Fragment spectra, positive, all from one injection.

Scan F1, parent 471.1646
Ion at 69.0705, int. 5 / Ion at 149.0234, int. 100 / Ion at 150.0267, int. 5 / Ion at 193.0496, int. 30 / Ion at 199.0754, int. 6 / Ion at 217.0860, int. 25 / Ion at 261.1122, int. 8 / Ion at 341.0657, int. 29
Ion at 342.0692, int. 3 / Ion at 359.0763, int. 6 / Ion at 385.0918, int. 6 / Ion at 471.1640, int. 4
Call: Ion formula probably C25H27O9+. Possibly formed in the source. Estimated probability 0.84. It comes off at 1092 s.

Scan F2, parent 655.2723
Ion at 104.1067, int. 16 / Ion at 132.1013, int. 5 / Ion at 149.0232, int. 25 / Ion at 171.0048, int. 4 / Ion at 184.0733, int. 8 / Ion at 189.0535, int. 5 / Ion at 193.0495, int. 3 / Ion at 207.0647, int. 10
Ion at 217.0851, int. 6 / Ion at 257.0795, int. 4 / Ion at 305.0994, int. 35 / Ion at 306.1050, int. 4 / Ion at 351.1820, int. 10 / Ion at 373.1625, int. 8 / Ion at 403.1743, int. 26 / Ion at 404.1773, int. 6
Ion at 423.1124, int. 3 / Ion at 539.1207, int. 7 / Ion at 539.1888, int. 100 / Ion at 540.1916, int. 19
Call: Likely formula C33H44O12 ([M+Na]+, ion C33H44NaO12+). This scan alone may not settle the call. Estimated probability 0.86. It comes off at 1093 s.

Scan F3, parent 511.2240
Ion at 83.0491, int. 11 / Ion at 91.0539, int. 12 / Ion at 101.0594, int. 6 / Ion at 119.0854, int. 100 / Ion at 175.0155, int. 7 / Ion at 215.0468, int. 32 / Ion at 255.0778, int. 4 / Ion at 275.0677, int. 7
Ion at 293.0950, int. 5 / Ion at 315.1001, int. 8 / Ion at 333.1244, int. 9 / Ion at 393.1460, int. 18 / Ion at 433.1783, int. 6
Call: Ion formula probably C29H36O6P+. Estimated probability 0.78. It comes off at 1101 s.
Candidates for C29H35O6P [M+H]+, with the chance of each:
CC(C)(c1ccccc1)c1ccc(OP2(=O)OCC(CO)(CO)CO2)c(C(C)(C)c2ccccc2)c1 (in silico) (0.10)
none of these (0.90)

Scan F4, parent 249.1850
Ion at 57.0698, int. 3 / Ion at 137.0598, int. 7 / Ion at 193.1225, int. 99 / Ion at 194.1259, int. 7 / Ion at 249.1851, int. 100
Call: Precursor loses C4H8 to 193.1225. [M+H]+ of C16H24O2, probably 3',5'-Bis(tert-butyl)-4'-hydroxyacetophenone, CC(=O)c1cc(C(C)(C)C)c(O)c(C(C)(C)C)c1. Estimated probability 0.75. It comes off at 1112 s.
Candidates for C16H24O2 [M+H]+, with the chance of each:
3',5'-Bis(tert-butyl)-4'-hydroxyacetophenone, CC(=O)c1cc(C(C)(C)C)c(O)c(C(C)(C)C)c1 (0.75)
1-(3,5-ditert-butyl-2-hydroxyphenyl)ethanone, CC(=O)c1cc(C(C)(C)C)cc(C(C)(C)C)c1O (0.03)
7-tert-butyl-2,2,8-trimethyl-3,4-dihydrochromen-6-ol, Cc1c2c(cc(O)c1C(C)(C)C)CCC(C)(C)O2 (0.03)
none of these (0.19)

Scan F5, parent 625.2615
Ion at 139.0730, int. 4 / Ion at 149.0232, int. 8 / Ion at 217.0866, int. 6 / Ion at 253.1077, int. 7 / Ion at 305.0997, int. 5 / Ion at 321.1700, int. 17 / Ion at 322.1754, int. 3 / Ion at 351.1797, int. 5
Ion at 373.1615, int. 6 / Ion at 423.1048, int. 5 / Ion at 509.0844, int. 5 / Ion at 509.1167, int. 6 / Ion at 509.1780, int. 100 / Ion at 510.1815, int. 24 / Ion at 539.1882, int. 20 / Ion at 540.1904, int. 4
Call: Likely formula C32H42O11 ([M+Na]+, ion C32H42NaO11+). Estimated probability 0.86. It comes off at 1115 s.

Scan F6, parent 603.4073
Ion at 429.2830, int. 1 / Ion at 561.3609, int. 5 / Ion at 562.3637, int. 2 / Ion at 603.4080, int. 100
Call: Precursor loses C3H6 to 561.3609. Likely formula C30H60O10 ([M+Na]+, ion C30H60NaO10+). Likely class: Organooxygen compounds. This ion alone may not settle the call. Estimated probability 0.89. It comes off at 1118 s.

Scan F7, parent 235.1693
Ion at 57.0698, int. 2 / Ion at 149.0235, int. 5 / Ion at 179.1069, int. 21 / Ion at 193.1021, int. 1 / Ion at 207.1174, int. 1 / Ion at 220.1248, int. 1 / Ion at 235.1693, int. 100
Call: Precursor loses C4H8 to 179.1069. [M+H]+ of C15H22O2, probably 3,5-Ditert-butyl-4-hydroxybenzaldehyde, CC(C)(C)c1cc(C=O)cc(C(C)(C)C)c1O. Estimated probability 0.87. It comes off at 1121 s.
Candidates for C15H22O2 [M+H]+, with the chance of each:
3,5-Ditert-butyl-4-hydroxybenzaldehyde, CC(C)(C)c1cc(C=O)cc(C(C)(C)C)c1O (0.87)
3,5-Di-tert-butylsalicylaldehyde, CC(C)(C)c1cc(C=O)c(O)c(C(C)(C)C)c1 (0.05)
none of these (0.08)

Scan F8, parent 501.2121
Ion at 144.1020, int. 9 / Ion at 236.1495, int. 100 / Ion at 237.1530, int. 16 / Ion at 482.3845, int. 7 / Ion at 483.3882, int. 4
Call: Ion formula probably C27H33O9+. This scan alone may not settle the call. Much of the strong signal is not assigned to this ion. It comes off at 1139 s.

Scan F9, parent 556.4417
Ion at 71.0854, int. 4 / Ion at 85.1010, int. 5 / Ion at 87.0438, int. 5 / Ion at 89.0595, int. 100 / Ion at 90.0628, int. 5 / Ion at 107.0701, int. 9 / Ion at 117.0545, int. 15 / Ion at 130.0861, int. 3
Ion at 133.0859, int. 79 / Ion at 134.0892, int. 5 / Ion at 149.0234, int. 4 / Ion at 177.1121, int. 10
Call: Tentatively Octaethylene glycol monododecyl ether, CCCCCCCCCCCCOCCOCCOCCOCCOCCOCCOCCOCCO or a related isomer (C28H58O9, [M+NH4]+). Likely class: Organooxygen compounds. Estimated probability 0.70. It comes off at 1145 s.
Candidates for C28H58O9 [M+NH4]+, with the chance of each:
Octaethylene glycol monododecyl ether, CCCCCCCCCCCCOCCOCCOCCOCCOCCOCCOCCOCCO (0.70)
none of these (0.30)

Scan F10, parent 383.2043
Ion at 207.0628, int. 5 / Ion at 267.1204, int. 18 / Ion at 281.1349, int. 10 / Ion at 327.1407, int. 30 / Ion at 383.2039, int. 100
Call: Precursor loses C4H8 to 327.1407. [M+Na]+ of C18H32O7, probably Tributyl citrate, CCCCOC(=O)CC(O)(CC(=O)OCCCC)C(=O)OCCCC. Likely class: Carboxylic acids and derivatives. Estimated probability 0.88. It comes off at 1153 s.
Candidates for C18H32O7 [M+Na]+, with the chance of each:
Tributyl citrate, CCCCOC(=O)CC(O)(CC(=O)OCCCC)C(=O)OCCCC (0.88)
tris(2-methylpropyl) 2-hydroxypropane-1,2,3-tricarboxylate, CC(C)COC(=O)CC(O)(CC(=O)OCC(C)C)C(=O)OCC(C)C (0.06)
none of these (0.06)

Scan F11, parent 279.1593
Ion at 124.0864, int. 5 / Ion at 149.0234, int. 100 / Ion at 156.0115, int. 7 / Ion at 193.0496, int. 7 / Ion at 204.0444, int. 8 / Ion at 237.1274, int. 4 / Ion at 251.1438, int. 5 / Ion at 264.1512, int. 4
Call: Likely formula C16H22O4 ([M+H]+, ion C16H23O4+). Likely class: Benzene and substituted derivatives. Estimated probability 0.90. It comes off at 1153 s.
Candidates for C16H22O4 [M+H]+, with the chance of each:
Dibutyl phthalate, CCCCOC(=O)c1ccccc1C(=O)OCCCC (0.10)
Diisobutyl phthalate, CC(C)COC(=O)c1ccccc1C(=O)OCC(C)C (0.10)
Octyl hydrogen phthalate, CCCCCCCCOC(=O)c1ccccc1C(=O)O (0.08)
none of these (0.72)

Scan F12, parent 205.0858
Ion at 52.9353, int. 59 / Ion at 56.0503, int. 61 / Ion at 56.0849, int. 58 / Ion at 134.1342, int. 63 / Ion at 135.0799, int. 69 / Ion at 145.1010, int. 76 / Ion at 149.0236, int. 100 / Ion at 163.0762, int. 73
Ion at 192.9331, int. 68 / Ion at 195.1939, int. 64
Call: Precursor loses C2H2O to 163.0762, C4H8 to 149.0236. Ion formula probably C12H13O3+. It comes off at 1157 s.

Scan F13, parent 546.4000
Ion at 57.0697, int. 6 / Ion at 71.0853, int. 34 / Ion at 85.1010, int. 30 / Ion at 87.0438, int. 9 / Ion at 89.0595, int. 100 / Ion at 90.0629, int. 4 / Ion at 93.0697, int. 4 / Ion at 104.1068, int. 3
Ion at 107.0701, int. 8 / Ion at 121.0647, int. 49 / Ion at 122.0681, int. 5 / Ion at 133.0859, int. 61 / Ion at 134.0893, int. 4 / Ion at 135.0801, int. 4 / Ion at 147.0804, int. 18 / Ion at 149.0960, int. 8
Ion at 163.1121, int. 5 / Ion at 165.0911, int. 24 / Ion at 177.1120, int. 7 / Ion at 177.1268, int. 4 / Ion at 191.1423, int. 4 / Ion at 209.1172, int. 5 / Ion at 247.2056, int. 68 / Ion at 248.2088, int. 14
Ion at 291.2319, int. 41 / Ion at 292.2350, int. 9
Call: Tentatively CCCCCCCCCc1ccc(OCCOCCOCCOCCOCCOCCOCCO)cc1 or a related isomer (C29H52O8, [M+NH4]+). Likely class: Benzene and substituted derivatives. Estimated probability 0.52. It comes off at 1166 s.
Candidates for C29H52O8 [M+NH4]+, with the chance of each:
CCCCCCCCCc1ccc(OCCOCCOCCOCCOCCOCCOCCO)cc1 (0.22)
CCCCCCC(C)(C)c1ccc(OCCOCCOCCOCCOCCOCCOCCO)cc1 (0.18)
none of these (0.60)

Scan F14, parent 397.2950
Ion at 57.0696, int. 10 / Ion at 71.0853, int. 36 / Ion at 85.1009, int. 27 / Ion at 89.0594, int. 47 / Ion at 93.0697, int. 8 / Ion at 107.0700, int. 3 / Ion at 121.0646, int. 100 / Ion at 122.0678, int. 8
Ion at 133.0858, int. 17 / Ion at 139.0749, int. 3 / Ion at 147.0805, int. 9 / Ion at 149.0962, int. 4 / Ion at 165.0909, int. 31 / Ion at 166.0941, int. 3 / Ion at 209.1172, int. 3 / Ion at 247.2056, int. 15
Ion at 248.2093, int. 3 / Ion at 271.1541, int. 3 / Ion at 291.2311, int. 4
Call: Tentatively nonoxynol 4, CCCCCCCCCc1ccc(OCCOCCOCCOCCO)cc1 or a related isomer (C23H40O5, [M+H]+). Estimated probability 0.51. It comes off at 1171 s.
Candidates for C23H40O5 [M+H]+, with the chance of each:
CCCCCCC(C)(C)c1ccc(OCCOCCOCCOCCO)cc1 (0.17)
nonoxynol 4, CCCCCCCCCc1ccc(OCCOCCOCCOCCO)cc1 (0.15)
none of these (0.68)

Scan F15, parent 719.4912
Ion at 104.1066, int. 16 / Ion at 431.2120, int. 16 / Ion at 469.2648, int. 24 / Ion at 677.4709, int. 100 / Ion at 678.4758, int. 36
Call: Ion formula probably C36H72NaO12+. This ion alone may not settle the call. It comes off at 1175 s.

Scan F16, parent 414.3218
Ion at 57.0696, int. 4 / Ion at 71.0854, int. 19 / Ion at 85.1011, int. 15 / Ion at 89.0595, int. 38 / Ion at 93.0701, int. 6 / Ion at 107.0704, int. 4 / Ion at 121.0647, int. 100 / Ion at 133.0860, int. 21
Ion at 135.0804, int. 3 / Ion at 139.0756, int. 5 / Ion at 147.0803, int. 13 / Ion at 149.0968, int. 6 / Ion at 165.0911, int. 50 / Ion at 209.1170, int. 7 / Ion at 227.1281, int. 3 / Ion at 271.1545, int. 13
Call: Tentatively nonoxynol 4, CCCCCCCCCc1ccc(OCCOCCOCCOCCO)cc1 or a related isomer (C23H40O5, [M+NH4]+). Estimated probability 0.51. It comes off at 1177 s.
Candidates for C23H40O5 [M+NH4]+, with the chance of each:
CCCCCCC(C)(C)c1ccc(OCCOCCOCCOCCO)cc1 (0.30)
nonoxynol 4, CCCCCCCCCc1ccc(OCCOCCOCCOCCO)cc1 (0.15)
none of these (0.55)

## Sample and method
Source given for the study: environmental samples
Mass spectrometer: Q Exactive
Preparation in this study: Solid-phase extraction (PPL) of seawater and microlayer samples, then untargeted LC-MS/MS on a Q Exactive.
Material: total organic matter
Extract: solid-phase extraction (PPL)
Setting: seaspray mesocosm
Dataset: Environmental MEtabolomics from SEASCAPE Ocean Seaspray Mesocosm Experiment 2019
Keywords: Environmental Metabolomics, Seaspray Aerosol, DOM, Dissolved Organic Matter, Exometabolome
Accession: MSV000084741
